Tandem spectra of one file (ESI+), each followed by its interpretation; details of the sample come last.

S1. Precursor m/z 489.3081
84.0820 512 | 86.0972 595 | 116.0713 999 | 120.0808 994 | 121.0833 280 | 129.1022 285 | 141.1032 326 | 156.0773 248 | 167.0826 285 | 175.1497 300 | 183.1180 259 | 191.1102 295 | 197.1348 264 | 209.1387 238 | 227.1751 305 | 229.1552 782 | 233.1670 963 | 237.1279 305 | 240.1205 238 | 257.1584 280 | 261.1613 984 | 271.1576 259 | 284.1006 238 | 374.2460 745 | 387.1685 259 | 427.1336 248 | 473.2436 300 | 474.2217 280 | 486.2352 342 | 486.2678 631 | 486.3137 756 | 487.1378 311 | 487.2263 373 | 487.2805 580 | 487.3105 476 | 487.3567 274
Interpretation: Small ions: 116.0713 C5H10NO2+, 86.0972 C5H12N+, 84.0820 C5H10N+. Commonly read as 86.0972 (leucine or isoleucine immonium), 84.0820 (lysine or pipecolate immonium), though other structures fit. Eluted at 3.7 min.

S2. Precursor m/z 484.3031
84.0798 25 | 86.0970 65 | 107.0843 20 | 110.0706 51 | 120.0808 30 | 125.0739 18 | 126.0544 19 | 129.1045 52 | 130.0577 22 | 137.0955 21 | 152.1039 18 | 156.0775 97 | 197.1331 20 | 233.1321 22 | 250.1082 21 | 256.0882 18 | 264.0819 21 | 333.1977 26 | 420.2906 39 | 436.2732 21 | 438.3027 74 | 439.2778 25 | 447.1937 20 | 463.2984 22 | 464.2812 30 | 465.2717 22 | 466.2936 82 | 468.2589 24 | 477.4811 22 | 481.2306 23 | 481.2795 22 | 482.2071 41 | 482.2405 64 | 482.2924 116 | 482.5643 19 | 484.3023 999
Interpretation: Neutral losses: H2O to 466.2936, CH2O2 + H2O to 420.2906. Small ions: 86.0970 C5H12N+, 84.0798 C5H10N+. Commonly read as 86.0970 (leucine or isoleucine immonium), 84.0798 (lysine or pipecolate immonium), though other structures fit. Formula candidates: C29H42NO5+ (score 0.41, explains 60%); C24H42N3O7+ (score 0.32, explains 62%). Eluted at 3.7 min.

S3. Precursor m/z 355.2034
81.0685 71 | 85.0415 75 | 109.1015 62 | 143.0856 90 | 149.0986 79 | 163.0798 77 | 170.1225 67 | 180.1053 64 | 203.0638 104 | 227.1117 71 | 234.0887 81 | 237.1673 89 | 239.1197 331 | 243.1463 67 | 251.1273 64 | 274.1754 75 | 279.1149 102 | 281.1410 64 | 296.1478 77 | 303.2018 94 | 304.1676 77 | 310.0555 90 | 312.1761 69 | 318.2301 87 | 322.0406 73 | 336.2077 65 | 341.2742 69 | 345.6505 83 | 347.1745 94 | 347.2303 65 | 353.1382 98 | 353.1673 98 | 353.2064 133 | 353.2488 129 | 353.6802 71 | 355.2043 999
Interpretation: Best ion formula, uncertain: C21H27N2O3+. A better scan would help confirm this. Eluted at 3.7 min.

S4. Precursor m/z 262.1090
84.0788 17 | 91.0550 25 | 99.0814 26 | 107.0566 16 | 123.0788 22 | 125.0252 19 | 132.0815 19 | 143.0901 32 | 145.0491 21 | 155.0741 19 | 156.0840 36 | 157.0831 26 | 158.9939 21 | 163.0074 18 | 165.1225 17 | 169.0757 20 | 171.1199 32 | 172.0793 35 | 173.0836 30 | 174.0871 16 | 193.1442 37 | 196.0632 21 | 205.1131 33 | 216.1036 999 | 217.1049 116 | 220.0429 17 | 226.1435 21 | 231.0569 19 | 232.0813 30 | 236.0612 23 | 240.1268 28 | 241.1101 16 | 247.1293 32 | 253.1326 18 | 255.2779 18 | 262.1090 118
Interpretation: Ion C14H16NO4+, likely [M+H]+ of C14H15NO4; structure open. A better scan would help confirm this. Eluted at 3.5 min.
Peak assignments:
  262.1090 = precursor
  216.1036 = C13H14NO2+ (loss of CH2O2)

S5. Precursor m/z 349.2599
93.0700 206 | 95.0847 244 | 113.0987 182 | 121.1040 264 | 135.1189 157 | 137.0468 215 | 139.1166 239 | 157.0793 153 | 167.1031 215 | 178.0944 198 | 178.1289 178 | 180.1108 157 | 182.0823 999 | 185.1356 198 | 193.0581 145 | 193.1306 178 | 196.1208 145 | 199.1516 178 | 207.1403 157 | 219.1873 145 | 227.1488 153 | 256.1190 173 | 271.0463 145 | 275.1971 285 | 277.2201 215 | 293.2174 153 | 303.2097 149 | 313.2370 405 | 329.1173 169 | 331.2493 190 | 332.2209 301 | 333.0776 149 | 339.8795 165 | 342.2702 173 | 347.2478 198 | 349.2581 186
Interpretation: Best ion formula, uncertain: C18H37O6+. Some main peaks are unassigned, so the spectrum may be mixed. Eluted at 3.9 min.

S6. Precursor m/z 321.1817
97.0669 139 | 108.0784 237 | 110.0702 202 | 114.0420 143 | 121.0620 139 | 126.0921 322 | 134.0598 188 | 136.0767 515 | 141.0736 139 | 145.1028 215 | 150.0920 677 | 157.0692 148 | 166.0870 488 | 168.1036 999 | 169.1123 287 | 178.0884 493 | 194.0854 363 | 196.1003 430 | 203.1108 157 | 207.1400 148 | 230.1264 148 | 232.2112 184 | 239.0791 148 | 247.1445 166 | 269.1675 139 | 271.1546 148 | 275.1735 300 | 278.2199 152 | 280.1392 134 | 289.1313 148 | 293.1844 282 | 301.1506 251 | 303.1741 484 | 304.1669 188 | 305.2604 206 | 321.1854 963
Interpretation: Best ion formula, uncertain: C17H25N2O4+. Eluted at 3.8 min.
Peak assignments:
  321.1854 = precursor
  303.1741 = C17H23N2O3+ (loss of H2O)
  247.1445 = C14H19N2O2+ (loss of C3H6O2)
  207.1400 = C13H19O2+ (loss of C4H6N2O2)
  178.0884 = C10H12NO2+ (loss of C7H13NO2)
  168.1036 = C9H14NO2+ (loss of C8H11NO2)
  166.0870 = C9H12NO2+ (loss of C8H13NO2)
  150.0920 = C9H12NO+ (loss of C8H13NO3)
  145.1028 = C11H13+ (loss of C6H12N2O4)
  136.0767 = C8H10NO+ (loss of C9H15NO3)
  134.0598 = C8H8NO+ (loss of C9H17NO3)
  126.0921 = C7H12NO+ (loss of C10H13NO3)
  121.0620 = C3H9N2O3+

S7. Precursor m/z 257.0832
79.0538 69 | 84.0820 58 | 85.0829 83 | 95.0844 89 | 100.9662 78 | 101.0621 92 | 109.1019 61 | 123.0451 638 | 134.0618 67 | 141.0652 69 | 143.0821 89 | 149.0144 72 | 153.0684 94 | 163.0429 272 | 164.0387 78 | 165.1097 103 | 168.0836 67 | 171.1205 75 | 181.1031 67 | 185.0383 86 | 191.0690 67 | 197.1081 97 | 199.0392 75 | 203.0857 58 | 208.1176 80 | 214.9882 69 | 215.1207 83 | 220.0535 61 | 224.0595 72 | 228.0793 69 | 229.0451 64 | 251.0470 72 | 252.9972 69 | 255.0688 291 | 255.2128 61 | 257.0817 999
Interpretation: Ion formula C15H13O4+; adduct and structure open. A better scan would help confirm this. Eluted at 3.7 min.

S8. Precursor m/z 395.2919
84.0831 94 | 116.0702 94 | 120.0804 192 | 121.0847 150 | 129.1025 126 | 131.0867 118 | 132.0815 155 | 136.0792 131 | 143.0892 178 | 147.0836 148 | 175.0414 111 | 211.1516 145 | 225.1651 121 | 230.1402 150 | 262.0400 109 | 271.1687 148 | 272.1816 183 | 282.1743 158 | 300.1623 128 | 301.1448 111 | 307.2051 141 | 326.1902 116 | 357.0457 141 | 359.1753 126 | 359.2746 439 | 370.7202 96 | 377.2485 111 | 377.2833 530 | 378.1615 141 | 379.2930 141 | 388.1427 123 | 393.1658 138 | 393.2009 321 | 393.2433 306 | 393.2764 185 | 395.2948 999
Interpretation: Best ion formula, uncertain: C22H39N2O4+. A better scan would help confirm this. Eluted at 3.6 min.

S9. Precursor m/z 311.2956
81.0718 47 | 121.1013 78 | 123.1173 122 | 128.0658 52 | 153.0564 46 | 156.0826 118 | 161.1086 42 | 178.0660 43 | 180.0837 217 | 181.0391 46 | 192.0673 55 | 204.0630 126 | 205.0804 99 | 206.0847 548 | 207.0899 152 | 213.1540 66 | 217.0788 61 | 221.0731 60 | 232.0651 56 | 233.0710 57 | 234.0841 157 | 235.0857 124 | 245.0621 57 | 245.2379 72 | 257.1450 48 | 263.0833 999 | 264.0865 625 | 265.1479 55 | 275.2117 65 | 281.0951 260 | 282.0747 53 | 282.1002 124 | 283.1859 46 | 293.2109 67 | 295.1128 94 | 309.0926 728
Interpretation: Best ion formula, uncertain: C20H39O2+. A better scan would help confirm this. Some main peaks are unassigned, so the spectrum may be mixed. Eluted at 3.9 min.

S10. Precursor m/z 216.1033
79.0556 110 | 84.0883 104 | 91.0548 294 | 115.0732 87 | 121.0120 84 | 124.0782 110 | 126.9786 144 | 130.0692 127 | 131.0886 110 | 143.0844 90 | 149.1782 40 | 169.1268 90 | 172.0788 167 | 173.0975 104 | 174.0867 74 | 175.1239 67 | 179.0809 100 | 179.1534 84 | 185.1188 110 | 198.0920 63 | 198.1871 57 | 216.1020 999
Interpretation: Best ion formula, uncertain: C13H14NO2+. May be an in-source fragment. Eluted at 3.6 min.

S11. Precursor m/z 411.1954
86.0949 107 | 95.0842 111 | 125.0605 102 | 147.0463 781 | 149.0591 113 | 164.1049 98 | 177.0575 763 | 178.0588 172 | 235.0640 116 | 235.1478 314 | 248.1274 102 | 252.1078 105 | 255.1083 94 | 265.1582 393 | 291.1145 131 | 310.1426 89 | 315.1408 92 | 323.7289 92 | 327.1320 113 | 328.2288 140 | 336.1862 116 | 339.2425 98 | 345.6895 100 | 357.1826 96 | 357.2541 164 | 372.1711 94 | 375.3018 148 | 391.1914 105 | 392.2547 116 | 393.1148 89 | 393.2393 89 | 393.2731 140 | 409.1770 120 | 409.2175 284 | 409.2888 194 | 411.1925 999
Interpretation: Ion C23H27N2O5+, likely [M+H]+ of C23H26N2O5; structure open. A better scan would help confirm this. Eluted at 3.9 min.
Ranked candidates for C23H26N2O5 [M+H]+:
  0.31 COc1cc(C=CC(=O)NCCCCNC(=O)C=Cc2ccc(O)cc2)ccc1O
  0.69 other
Peak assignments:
  411.1925 = precursor
  357.1826 = C20H25N2O4+ (loss of C3H2O)
  315.1408 = C22H19O2+ (loss of CH8N2O3)
  291.1145 = C18H15N2O2+ (loss of C5H12O3)
  248.1274 = C14H18NO3+ (loss of C9H9NO2)
  235.1478 = C18H19+ (loss of C5H8N2O5)
  149.0591 = C9H9O2+
  147.0463 = C9H7O2+
  125.0605 = C7H9O2+

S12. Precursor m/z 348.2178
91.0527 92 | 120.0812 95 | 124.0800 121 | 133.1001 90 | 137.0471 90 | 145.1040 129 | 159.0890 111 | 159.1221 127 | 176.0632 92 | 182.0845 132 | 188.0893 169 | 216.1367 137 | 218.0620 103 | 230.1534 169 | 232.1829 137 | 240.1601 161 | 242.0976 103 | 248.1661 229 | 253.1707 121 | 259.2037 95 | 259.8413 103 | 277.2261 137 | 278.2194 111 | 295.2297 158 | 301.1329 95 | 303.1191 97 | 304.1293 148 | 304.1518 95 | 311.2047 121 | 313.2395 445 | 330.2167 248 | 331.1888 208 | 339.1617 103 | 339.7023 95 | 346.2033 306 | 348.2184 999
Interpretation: Best ion formula, uncertain: C20H30NO4+. A better scan would help confirm this. Eluted at 3.6 min.

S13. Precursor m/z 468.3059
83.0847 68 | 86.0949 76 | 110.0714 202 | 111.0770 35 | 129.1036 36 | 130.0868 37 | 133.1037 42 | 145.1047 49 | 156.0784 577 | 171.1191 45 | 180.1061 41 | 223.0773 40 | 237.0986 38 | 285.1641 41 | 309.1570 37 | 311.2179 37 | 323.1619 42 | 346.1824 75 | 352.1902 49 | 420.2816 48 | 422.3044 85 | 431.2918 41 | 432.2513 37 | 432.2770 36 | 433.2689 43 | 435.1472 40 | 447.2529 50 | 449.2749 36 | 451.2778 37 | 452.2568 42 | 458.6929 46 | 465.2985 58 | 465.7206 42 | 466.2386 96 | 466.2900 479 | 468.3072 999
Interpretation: Best ion formula, uncertain: C24H42N3O6+. A better scan would help confirm this. Eluted at 3.8 min.
Peak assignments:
  468.3072 = precursor
  433.2689 = C24H37N2O5+ (loss of H2O + NH3)
  422.3044 = C23H40N3O4+ (loss of CH2O2)
  352.1902 = C17H26N3O5+ (loss of C7H16O)
  323.1619 = C16H23N2O5+ (loss of C8H19NO)
  311.2179 = C13H31N2O6+ (loss of C11H11N)
  223.0773 = C15H11O2+
  171.1191 = C13H15+
  156.0784 = C6H10N3O2+
  130.0868 = C6H12NO2+
  129.1036 = C6H13N2O+
  110.0714 = C5H8N3+
  83.0847 = C6H11+

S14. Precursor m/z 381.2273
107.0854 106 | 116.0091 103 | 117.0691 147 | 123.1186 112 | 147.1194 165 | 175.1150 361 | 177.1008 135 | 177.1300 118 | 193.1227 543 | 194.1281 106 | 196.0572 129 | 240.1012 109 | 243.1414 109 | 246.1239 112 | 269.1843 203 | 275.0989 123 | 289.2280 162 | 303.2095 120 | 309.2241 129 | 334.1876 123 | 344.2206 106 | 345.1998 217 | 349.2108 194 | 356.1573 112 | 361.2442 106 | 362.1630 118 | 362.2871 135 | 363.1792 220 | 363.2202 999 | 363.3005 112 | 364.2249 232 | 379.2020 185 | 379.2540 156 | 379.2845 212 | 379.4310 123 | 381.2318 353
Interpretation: Ion formula C21H33O6+; adduct and structure open. A better scan would help confirm this. Some main peaks are unassigned, so the spectrum may be mixed. Eluted at 3.8 min.

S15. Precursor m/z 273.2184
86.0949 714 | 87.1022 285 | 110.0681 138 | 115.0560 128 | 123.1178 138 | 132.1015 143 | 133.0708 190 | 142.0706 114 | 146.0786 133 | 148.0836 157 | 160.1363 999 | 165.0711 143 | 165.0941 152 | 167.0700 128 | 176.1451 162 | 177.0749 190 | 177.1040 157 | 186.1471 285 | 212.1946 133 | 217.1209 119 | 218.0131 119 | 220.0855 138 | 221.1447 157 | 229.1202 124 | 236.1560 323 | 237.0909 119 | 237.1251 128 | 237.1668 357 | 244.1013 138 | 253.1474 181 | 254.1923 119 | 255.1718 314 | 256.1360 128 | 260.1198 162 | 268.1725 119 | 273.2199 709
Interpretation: Best ion formula, uncertain: C14H29N2O3+. A better scan would help confirm this. Some main peaks are unassigned, so the spectrum may be mixed. Eluted at 3.6 min.

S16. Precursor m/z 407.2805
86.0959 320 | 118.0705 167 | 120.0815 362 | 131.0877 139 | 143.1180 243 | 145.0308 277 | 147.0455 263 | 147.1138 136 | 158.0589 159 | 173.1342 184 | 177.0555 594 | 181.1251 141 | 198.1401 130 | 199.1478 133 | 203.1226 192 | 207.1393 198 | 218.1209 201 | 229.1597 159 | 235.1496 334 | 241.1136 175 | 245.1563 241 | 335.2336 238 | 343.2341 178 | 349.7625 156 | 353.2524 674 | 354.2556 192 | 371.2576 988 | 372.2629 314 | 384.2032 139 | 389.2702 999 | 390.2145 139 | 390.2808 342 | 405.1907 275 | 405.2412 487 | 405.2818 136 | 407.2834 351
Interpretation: Neutral losses: H2O to 389.2702, 3 H2O to 353.2524. Small ions: 173.1342 C13H17+, 120.0815 C8H10N+, 86.0959 C5H12N+. Commonly read as 120.0815 (phenylalanine immonium), 86.0959 (leucine or isoleucine immonium), though other structures fit. Eluted at 3.9 min.

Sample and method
Organism or sample type: Mus musculus
Instrument: maXis
Extract: ethanol-water (9:1)
Treatment: normal chow diet
Method: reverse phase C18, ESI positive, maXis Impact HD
Material: feces
Time: 6 months
Antibiotics: none
Genotype: Cd8a knockout
Health: CD8KO
Strain: C57Bl/6
Title: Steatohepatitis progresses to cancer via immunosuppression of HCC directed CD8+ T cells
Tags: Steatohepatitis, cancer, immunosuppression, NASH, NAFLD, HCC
